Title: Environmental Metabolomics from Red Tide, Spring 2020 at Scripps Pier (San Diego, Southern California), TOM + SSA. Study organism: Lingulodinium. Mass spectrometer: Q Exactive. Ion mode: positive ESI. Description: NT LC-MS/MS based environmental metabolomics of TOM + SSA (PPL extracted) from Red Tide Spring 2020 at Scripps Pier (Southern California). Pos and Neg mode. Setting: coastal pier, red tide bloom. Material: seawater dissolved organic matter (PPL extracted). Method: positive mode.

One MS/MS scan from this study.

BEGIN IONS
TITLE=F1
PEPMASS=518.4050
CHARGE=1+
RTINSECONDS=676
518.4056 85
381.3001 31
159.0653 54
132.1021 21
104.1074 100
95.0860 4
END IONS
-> Tentatively LDGCC 18:0, CCCCCCCCCCCCCCCCCC(=O)OCC(O)COC(OCC[N+](C)(C)C)C(=O)[O-] or a related isomer (C28H55NO7, [M+H]+). This scan alone may not settle the call.
Candidates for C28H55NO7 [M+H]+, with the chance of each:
  LDGCC 18:0, CCCCCCCCCCCCCCCCCC(=O)OCC(O)COC(OCC[N+](C)(C)C)C(=O)[O-] 0.55
  something else 0.45
Peak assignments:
  95.0860 C7H11+
  104.1074 C5H14NO+
  132.1021 C6H14NO2+
  159.0653 C7H11O4+
  518.4056 precursor
